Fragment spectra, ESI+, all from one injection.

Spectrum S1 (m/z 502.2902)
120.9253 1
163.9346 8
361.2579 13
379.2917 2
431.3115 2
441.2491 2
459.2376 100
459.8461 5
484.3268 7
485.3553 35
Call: Best ion formula, uncertain: C23H46NNaO7P+. A better scan would help confirm this. Eluted at 1091 s.

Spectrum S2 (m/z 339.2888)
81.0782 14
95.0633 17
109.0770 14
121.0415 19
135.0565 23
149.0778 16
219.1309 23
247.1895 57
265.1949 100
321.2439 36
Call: Ion formula C21H39O3+; adduct and structure open. A better scan would help confirm this. Some main peaks are unassigned, so the spectrum may be mixed. Eluted at 1096 s.

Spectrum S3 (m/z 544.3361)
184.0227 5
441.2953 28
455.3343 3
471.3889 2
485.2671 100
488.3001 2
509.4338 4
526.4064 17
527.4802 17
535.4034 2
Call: Best ion formula, uncertain: C26H52NNaO7P+. Eluted at 1109 s.

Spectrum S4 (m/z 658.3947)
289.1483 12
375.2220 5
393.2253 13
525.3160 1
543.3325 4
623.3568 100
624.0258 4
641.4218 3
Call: Losses from the precursor: H2O + NH3 to 623.3568. C37H56NO9+; most likely C37H52O9 as [M+NH4]+. No structure assigned. A better scan would help confirm this. Eluted at 1115 s.

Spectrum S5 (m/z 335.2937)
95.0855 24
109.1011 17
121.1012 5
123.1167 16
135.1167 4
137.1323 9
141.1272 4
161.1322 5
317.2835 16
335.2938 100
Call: Losses from the precursor: H2O to 317.2835. C22H39O2+; most likely C22H38O2 as [M+H]+. No structure assigned. Likely class: Fatty Acyls. Eluted at 1125 s.

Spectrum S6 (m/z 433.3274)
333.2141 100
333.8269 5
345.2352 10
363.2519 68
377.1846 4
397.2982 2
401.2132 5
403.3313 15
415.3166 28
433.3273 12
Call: Losses from the precursor: H2O to 415.3166. Tentative formulas, best first: C22H45N2O6+ (35% of fragment height). Eluted at 1126 s.

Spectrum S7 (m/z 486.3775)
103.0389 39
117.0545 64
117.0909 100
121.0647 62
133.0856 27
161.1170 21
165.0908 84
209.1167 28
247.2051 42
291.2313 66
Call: [M+NH4]+ of C27H48O6, probably CCCCCCCCCc1ccc(OCCOCCOCCOCCOCCOCC)cc1. Eluted at 1129 s.
Ranked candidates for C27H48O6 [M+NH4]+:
- 0.73 CCCCCCCCCc1ccc(OCCOCCOCCOCCOCCOCC)cc1
- 0.27 something else

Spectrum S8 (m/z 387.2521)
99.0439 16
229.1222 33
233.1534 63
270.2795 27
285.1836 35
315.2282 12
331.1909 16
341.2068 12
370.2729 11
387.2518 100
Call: Losses from the precursor: C4H8 to 331.1909. Best ion formula, uncertain: C24H35O4+. Eluted at 1131 s.

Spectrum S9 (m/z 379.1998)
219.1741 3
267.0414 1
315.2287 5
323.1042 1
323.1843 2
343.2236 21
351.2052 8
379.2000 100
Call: Losses from the precursor: CO to 351.2052, HCl to 343.2236. Best ion formula, uncertain: C20H33ClNaO3+. Eluted at 1139 s.

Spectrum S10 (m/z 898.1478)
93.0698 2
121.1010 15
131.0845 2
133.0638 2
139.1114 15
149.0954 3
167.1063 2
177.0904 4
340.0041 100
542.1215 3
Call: Fragments with one fitting formula: 139.1114 C9H15O+, 121.1010 C9H13+. Eluted at 1146 s.

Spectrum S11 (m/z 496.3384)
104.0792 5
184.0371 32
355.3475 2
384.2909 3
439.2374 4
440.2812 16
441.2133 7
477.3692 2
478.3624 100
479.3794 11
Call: Ion formula C24H51NO7P+; adduct and structure open. A better scan would help confirm this. Some main peaks are unassigned, so the spectrum may be mixed. Eluted at 1150 s.

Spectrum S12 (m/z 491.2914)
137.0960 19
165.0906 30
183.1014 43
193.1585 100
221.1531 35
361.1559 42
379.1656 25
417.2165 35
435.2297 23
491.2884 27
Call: Losses from the precursor: C4H8 to 435.2297. Fragments with one fitting formula: 137.0960 C9H13O+. Eluted at 1153 s.

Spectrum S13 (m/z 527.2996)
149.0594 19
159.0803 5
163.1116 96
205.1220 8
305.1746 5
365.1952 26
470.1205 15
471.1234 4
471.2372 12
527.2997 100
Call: Losses from the precursor: C4H8 to 471.2372. C31H43O7+; most likely C31H42O7 as [M+H]+. No structure assigned. Eluted at 1162 s.
Ranked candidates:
- 0.17 CC(C)(C)c1cc(CCC(=O)OCC2(COC(=O)CCc3ccc(O)c(C(C)(C)C)c3)COC2)ccc1O as [M+H]+ (in silico)
- 0.10 CC(C)(C)c1cc(CCC(=O)OCC(CO)(CO)COC(=O)CCc2ccc(O)c(C(C)(C)C)c2)ccc1O as [M+H-H2O]+
- 0.73 something else

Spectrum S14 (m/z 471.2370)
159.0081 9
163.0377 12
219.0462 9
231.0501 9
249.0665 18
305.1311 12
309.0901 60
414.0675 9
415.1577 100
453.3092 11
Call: Ion formula C27H35O7+; adduct and structure open. A better scan would help confirm this. Some main peaks are unassigned, so the spectrum may be mixed. Eluted at 1165 s.

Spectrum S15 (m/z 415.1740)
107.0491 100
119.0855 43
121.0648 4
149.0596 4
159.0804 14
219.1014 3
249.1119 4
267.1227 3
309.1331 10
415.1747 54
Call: Ion formula C23H27O7+; adduct and structure open. A better scan would help confirm this. Eluted at 1169 s.

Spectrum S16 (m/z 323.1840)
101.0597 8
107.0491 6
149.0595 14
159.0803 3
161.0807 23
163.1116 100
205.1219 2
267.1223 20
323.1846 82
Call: Losses from the precursor: C4H8 to 267.1223. Best ion formula, uncertain: C18H27O5+. Eluted at 1171 s.
Ranked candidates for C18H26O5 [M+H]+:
- 0.14 CC(C)(C)c1cc(CCC(=O)OCC2(CO)COC2)ccc1O (in silico)
- 0.86 something else

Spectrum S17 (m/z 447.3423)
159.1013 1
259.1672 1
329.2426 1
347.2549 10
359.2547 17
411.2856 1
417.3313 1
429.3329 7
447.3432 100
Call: Losses from the precursor: H2O to 429.3329. Best ion formula, uncertain: C26H48NaO4+. A better scan would help confirm this. Eluted at 1184 s.

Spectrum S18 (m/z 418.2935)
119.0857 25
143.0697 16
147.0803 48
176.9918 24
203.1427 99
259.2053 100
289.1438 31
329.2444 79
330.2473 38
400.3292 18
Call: Best ion formula, uncertain: C25H40NO4+. A better scan would help confirm this. Eluted at 1190 s.
Ranked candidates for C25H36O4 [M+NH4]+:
- 0.29 Lenabasum, CCCCCCC(C)(C)c1cc(O)c2c(c1)OC(C)(C)C1CC=C(C(=O)O)CC21
- 0.71 something else

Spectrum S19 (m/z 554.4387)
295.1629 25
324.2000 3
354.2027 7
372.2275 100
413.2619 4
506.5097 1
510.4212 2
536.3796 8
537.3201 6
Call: Best ion formula, uncertain: C32H60NO6+. A better scan would help confirm this. Some main peaks are unassigned, so the spectrum may be mixed. Eluted at 1192 s.

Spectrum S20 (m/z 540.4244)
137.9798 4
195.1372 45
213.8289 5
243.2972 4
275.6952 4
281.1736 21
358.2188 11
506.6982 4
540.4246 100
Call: Best ion formula, uncertain: C31H58NO6+. A better scan would help confirm this. Eluted at 1200 s.

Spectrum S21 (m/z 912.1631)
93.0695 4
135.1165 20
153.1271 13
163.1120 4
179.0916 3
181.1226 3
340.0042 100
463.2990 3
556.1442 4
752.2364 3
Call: Tentatively 3-Hydroxy-3-methylglutaryl-CoA, CC(O)(CC(=O)O)CC(=O)SCCNC(=O)CCNC(=O)C(O)C(C)(C)COP(=O)(O)OP(=O)(O)OCC1OC(n2cnc3c(N)ncnc32)C(O)C1OP(=O)(O)O or a related isomer (C27H44N7O20P3S, [M+H]+). Eluted at 1205 s.
Ranked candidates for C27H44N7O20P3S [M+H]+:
- 0.38 3-Hydroxy-3-methylglutaryl-CoA, CC(O)(CC(=O)O)CC(=O)SCCNC(=O)CCNC(=O)C(O)C(C)(C)COP(=O)(O)OP(=O)(O)OCC1OC(n2cnc3c(N)ncnc32)C(O)C1OP(=O)(O)O
- 0.62 something else

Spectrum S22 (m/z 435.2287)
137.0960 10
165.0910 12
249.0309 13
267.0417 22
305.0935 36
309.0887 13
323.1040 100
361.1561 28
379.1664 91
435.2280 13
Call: Losses from the precursor: C4H8 to 379.1664. Fragments with one fitting formula: 165.0910 C10H13O2+, 137.0960 C9H13O+. Tentative formulas, best first: C24H36O5P+ (97% of fragment height). Eluted at 1215 s.

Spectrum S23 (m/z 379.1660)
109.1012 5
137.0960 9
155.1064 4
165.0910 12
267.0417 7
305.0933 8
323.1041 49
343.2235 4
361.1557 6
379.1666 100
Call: Losses from the precursor: H2O to 361.1557, C4H8 to 323.1041. Fragments with one fitting formula: 165.0910 C10H13O2+, 155.1064 C9H15O2+, 137.0960 C9H13O+, 109.1012 C8H13+. Tentative formulas, best first: C20H28O5P+ (96% of fragment height). Eluted at 1222 s.

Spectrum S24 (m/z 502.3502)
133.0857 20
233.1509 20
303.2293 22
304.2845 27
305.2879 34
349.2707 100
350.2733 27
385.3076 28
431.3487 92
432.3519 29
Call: Fragments with one fitting formula: 133.0857 C6H13O3+. Possible markers: 133.0857 (polyethylene glycol unit). Eluted at 1225 s.

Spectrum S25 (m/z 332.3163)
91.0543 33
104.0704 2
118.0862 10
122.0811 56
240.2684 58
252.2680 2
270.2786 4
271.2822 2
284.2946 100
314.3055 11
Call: Losses from the precursor: H2O to 314.3055. Fragments with one fitting formula: 122.0811 C4H12NO3+, 118.0862 C5H12NO2+, 91.0543 C7H7+. Possible markers: 91.0543 (benzyl or tropylium). Tentative formulas, best first: C19H42NO3+ (97% of fragment height). If right, neutral C19H41NO3, [M+H]+. Eluted at 1229 s.

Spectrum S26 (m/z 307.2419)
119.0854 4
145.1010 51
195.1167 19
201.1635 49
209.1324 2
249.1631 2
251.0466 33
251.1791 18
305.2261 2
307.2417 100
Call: Losses from the precursor: C4H8 to 251.1791. Fragments with one fitting formula: 145.1010 C11H13+, 119.0854 C9H11+. Eluted at 1235 s.

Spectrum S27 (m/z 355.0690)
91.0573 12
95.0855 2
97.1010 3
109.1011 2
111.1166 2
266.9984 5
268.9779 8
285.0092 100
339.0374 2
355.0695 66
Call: Likely siloxane background ion. Eluted at 1242 s.

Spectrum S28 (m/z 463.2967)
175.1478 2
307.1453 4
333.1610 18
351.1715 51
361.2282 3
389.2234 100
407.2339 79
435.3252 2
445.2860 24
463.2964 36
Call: Losses from the precursor: H2O to 445.2860, C4H8 to 407.2339. Tentative formulas, best first: C27H44O4P+ (90% of fragment height). Eluted at 1247 s.

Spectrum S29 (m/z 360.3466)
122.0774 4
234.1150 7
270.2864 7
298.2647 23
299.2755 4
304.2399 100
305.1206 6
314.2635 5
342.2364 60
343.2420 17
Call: Best ion formula, uncertain: C21H46NO3+. Some main peaks are unassigned, so the spectrum may be mixed. Eluted at 1250 s.

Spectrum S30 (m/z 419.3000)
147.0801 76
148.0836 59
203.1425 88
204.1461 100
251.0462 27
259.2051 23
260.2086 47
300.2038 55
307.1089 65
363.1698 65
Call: Tentative formulas, best first: C23H39N4O3+ (59% of fragment height). Eluted at 1258 s.

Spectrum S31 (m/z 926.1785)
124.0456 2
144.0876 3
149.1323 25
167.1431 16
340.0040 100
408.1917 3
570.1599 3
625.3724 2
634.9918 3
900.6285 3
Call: Fragments with one fitting formula: 167.1431 C11H19O+, 149.1323 C11H17+. Eluted at 1262 s.

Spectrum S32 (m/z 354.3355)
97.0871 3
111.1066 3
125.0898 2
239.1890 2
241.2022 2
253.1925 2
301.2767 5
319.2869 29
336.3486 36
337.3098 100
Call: Losses from the precursor: NH3 to 337.3098. Ion formula C22H44NO2+; adduct and structure open. A better scan would help confirm this. Eluted at 1265 s.

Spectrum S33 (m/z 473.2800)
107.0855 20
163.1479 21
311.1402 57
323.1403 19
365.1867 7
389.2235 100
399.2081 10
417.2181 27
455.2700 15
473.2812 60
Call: Losses from the precursor: H2O to 455.2700, C4H8 to 417.2181. Fragments with one fitting formula: 163.1479 C12H19+, 107.0855 C8H11+. Tentative formulas, best first: C28H42O4P+ (96% of fragment height). Eluted at 1267 s.

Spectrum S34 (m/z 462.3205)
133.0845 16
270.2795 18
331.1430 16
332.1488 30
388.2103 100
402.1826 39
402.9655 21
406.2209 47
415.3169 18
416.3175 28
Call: Best ion formula, uncertain: C27H44NO5+. Eluted at 1287 s.

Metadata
Source: Homo sapiens
Instrument: LTQ Orbitrap Velos
Preparation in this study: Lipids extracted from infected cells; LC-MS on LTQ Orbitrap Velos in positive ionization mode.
Sample: treatment: mock infection; material: cells; time: 48 h post-infection; dose: MOI 5; strain: 2B4; method: lipidomics, positive ionization, LTQ Orbitrap Velos
Dataset: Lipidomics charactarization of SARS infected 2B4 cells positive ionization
